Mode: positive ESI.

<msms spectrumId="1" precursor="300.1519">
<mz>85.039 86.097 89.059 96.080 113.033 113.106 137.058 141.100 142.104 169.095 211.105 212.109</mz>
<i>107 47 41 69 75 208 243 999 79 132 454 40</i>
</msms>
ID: C13H22N3O5+; most likely C13H21N3O5 as [M+H]+. No structure assigned. tR 130 s.
Peak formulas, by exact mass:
- 85.039 C3H5N2O+
- 86.097 C5H12N+
- 89.059 C4H9O2+
- 96.080 C6H10N+
- 113.033 C4H5N2O2+ (loss of C9H17NO3)
- 113.106 C6H13N2+ (loss of C7H9NO5)
- 141.100 C7H13N2O+ (loss of C6H9NO4)
- 211.105 C10H15N2O3+ (loss of C3H7NO2)

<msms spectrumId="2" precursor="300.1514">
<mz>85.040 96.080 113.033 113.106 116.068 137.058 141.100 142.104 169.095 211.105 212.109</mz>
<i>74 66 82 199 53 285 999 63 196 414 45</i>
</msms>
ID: C13H22N3O5+; most likely C13H21N3O5 as [M+H]+. No structure assigned. Class: Carboxylic acids and derivatives. tR 131 s.
Peak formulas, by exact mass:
- 85.040 C3H5N2O+
- 96.080 C6H10N+
- 113.033 C4H5N2O2+ (loss of C9H17NO3)
- 113.106 C6H13N2+ (loss of C7H9NO5)
- 141.100 C7H13N2O+ (loss of C6H9NO4)
- 169.095 C8H13N2O2+ (loss of C5H9NO3)

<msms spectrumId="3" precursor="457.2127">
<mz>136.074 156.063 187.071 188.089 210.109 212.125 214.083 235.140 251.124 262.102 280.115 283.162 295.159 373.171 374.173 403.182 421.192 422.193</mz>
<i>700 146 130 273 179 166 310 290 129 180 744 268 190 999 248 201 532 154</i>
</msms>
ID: C21H33N2O9+; most likely C21H32N2O9 as [M+H]+. No structure assigned. tR 138 s.
Peak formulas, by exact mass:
- 136.074 C8H10NO+
- 187.071 C7H11N2O4+
- 188.089 C8H14NO4+
- 251.124 C9H19N2O6+
- 421.192 C21H29N2O7+ (loss of 2 H2O)

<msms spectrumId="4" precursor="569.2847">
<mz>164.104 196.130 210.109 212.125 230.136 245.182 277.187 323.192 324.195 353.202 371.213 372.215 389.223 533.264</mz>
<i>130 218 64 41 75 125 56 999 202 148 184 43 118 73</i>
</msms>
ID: Neutral losses: C6H12O6 to 389.223, C12H20O10 to 245.182. tR 141 s.

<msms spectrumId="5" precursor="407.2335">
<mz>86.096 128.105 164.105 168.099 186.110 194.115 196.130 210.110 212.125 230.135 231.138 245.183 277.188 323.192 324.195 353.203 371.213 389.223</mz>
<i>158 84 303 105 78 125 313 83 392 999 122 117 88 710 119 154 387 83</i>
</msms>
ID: Ranked ion formulas (unconfirmed): C17H35N4O5S+ (score 0.16, explains 100%). Neutral losses: 2 H2O to 371.213, 3 H2O to 353.203, C6H10O5 to 245.183. Low-mass fragments fit 86.096 C5H12N+. Often a marker: 86.096 (leucine or isoleucine immonium); isomers are possible. tR 142 s.

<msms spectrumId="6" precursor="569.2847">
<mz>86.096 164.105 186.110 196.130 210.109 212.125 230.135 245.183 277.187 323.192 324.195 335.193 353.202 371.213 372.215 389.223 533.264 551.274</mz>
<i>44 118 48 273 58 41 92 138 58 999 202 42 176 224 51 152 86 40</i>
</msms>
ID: Neutral losses: C6H12O6 to 389.223, C12H20O10 to 245.183. tR 144 s.

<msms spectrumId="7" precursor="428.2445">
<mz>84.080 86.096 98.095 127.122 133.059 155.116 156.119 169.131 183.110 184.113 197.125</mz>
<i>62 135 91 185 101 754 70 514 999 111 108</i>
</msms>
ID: C19H34N5O6+; most likely C19H33N5O6 as [M+H]+. No structure assigned. tR 146 s.
Peak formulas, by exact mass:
- 84.080 C5H10N+
- 86.096 C5H12N+
- 98.095 C6H12N+
- 127.122 C7H15N2+
- 183.110 C4H15N4O4+
- 197.125 C5H17N4O4+

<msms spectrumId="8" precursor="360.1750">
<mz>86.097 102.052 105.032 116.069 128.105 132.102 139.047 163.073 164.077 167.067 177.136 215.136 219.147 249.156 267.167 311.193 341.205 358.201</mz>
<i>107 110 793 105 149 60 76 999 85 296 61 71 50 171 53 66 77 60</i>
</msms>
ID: Low-mass fragments fit 116.069 C5H10NO2+, 86.097 C5H12N+. tR 146 s.

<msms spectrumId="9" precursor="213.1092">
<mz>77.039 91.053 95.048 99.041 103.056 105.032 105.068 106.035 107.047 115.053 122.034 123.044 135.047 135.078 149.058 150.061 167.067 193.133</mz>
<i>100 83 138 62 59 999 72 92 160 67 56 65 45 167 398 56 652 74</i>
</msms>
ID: C11H17O4+; most likely C11H16O4 as [M+H]+. No structure assigned. tR 149 s.
Possible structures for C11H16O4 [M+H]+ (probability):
- 4-(3-hydroxypropyl)-2,6-dimethoxyphenol, COc1cc(CCCO)cc(OC)c1O 0.11
- 2-[2-hydroxyethoxy(phenyl)methoxy]ethanol, OCCOC(OCCO)c1ccccc1 0.04
- other 0.85
Peak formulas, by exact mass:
- 77.039 C6H5+ (loss of C5H12O4)
- 91.053 C7H7+ (loss of C4H10O4)
- 95.048 C6H7O+ (loss of C5H10O3)
- 103.056 C8H7+ (loss of C3H10O4)
- 105.032 C7H5O+ (loss of C4H12O3)
- 105.068 C8H9+ (loss of C3H8O4)
- 107.047 C7H7O+ (loss of C4H10O3)
- 115.053 C9H7+ (loss of C2H10O4)
- 123.044 C7H7O2+ (loss of C4H10O2)
- 135.078 C9H11O+ (loss of C2H6O3)
- 149.058 C9H9O2+ (loss of C2H8O2)

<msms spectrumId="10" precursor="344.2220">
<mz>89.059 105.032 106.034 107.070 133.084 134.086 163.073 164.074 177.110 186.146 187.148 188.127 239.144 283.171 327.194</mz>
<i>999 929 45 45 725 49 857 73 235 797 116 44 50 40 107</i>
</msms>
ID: Best ion formula, uncertain: C18H34NO3S+. This ion alone may not settle the call. tR 157 s.
Peak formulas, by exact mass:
- 105.032 C7H5O+
- 107.070 C4H11O3+
- 188.127 C9H18NO3+ (loss of C9H16S)
- 239.144 C14H23OS+ (loss of C4H11NO2)
- 283.171 C16H27O2S+ (loss of C2H7NO)
- 327.194 C18H31O3S+ (loss of NH3)

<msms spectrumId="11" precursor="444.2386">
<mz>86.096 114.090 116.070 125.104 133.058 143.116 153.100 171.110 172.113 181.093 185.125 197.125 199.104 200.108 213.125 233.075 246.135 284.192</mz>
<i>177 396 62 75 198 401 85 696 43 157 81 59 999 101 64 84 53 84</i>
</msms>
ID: Low-mass fragments fit 116.070 C5H10NO2+, 86.096 C5H12N+. Often a marker: 86.096 (leucine or isoleucine immonium); isomers are possible. tR 162 s.

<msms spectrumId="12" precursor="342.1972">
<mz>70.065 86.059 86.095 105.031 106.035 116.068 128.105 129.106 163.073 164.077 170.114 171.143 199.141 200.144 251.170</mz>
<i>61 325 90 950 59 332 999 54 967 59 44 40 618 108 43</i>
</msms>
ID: Low-mass fragments fit 86.095 C5H12N+, 86.059 C4H8NO+, 70.065 C4H8N+. tR 163 s.

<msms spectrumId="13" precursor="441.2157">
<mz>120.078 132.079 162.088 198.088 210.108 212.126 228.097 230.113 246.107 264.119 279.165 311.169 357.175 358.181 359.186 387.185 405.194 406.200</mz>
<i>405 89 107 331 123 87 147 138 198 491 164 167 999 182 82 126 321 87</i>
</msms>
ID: Neutral losses: 2 H2O to 405.194, 3 H2O to 387.185, C6H10O5 to 279.165. tR 165 s.

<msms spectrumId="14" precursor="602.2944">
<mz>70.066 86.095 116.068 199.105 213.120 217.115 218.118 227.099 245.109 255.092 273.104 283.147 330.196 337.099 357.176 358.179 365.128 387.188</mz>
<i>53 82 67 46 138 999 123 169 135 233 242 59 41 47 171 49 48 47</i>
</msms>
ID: Low-mass fragments fit 86.095 C5H12N+, 70.066 C4H8N+. tR 166 s.

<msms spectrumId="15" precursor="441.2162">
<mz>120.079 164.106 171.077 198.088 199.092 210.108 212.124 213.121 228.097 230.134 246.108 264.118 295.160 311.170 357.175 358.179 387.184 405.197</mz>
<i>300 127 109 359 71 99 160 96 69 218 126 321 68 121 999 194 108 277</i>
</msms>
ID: Ranked ion formulas (unconfirmed): C20H33N4O5S+ (score 0.11, explains 97%). Neutral losses: 2 H2O to 405.197, 3 H2O to 387.184. tR 167 s.

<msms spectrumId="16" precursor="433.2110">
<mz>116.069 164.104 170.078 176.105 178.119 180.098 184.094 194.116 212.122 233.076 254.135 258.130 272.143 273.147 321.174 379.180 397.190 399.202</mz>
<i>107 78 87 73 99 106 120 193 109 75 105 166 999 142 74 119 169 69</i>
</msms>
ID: Ranked ion formulas (unconfirmed): C21H29N4O6+ (score 0.12, explains 100%). Neutral losses: 2 H2O to 397.190, 3 H2O to 379.180. Low-mass fragments fit 116.069 C5H10NO2+. tR 167 s.

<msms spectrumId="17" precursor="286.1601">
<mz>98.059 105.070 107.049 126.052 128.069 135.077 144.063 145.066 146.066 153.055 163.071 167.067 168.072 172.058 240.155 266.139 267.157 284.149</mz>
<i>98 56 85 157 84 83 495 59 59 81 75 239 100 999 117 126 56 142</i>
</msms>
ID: Neutral losses: CH2O2 to 240.155. tR 168 s.

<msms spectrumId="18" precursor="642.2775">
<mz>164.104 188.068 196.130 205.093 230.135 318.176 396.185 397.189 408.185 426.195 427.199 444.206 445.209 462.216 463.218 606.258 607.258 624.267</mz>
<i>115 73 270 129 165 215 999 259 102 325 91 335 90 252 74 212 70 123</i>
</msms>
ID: Neutral losses: H2O to 624.267, 2 H2O to 606.258, C6H12O6 to 462.216. tR 171 s.

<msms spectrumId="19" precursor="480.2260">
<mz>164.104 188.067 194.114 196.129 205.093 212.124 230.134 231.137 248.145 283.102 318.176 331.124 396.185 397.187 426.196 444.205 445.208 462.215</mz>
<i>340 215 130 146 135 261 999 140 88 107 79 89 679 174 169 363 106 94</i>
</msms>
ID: Ranked ion formulas (unconfirmed): C21H38NO9S+ (score 0.25, explains 100%). Neutral losses: 2 H2O to 444.205, 3 H2O to 426.196. tR 175 s.

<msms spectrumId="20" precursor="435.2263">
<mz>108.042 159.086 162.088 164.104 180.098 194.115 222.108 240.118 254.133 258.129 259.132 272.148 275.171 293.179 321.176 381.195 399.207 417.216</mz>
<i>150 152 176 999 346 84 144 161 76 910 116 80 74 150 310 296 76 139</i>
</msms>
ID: Best ion formula, uncertain: C21H31N4O6+. This ion alone may not settle the call. tR 177 s.
Peak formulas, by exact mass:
- 159.086 C5H11N4O2+
- 162.088 C5H12N3O3+
- 180.098 C5H14N3O4+
- 222.108 C7H16N3O5+
- 240.118 C7H18N3O6+ (loss of C14H13N)
- 254.133 C8H20N3O6+ (loss of C13H11N)
- 258.129 C19H16N+ (loss of C2H15N3O6)
- 272.148 C13H22NO5+ (loss of C8H9N3O)
- 275.171 C11H23N4O4+ (loss of C10H8O2)
- 293.179 C11H25N4O5+ (loss of C10H6O)
- 321.176 C12H25N4O6+ (loss of C9H6)
- 381.195 C21H25N4O3+ (loss of 3 H2O)
- 417.216 C21H29N4O5+ (loss of H2O)

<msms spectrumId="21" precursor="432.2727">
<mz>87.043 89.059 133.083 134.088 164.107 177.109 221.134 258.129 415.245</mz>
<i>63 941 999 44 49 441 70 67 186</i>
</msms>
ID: Ranked ion formulas (unconfirmed): C20H38N3O7+ (score 0.30, explains 88%). Neutral losses: NH3 to 415.245. Low-mass fragments fit 89.059 C4H9O2+, 87.043 C4H7O2+. Often a marker: 89.059 (polyethylene glycol unit); isomers are possible. tR 178 s.

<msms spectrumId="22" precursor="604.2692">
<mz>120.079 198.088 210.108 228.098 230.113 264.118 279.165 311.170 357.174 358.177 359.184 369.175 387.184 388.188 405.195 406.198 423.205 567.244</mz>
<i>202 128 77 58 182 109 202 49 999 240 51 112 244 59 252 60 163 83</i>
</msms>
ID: Ranked ion formulas (unconfirmed): C31H42NO11+ (score 0.22, explains 100%); C30H42N3O8S+ (score 0.12, explains 100%). tR 183 s.

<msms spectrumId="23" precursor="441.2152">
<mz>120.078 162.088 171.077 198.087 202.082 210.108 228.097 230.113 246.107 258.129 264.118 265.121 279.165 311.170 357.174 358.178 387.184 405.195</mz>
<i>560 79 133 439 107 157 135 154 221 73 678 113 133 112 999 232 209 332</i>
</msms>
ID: Neutral losses: 2 H2O to 405.195, 3 H2O to 387.184, C6H10O5 to 279.165. tR 185 s.

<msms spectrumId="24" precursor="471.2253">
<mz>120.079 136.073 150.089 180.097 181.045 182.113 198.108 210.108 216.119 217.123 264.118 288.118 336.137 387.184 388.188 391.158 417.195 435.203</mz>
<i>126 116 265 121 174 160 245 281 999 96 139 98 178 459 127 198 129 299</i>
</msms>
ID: Ranked ion formulas (unconfirmed): C27H32N2NaO4+ (score 0.10, explains 100%). Neutral losses: 2 H2O to 435.203, 3 H2O to 417.195. tR 185 s.

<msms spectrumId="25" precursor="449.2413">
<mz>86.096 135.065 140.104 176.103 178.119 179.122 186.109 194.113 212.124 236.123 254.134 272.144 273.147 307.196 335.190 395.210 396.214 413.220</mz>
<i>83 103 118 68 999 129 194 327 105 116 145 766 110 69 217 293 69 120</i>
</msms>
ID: Best ion formula, uncertain: C19H38NaO10+. This ion alone may not settle the call. tR 187 s.

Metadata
Sample origin: Homo sapiens
Acquired on: maXis
Preparation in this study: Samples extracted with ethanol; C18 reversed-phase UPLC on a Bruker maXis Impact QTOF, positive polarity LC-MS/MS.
This injection: clinical group: healthy late preterm infant; material: feces; method: C18 RP-UPLC maXis Impact positive mode
Repository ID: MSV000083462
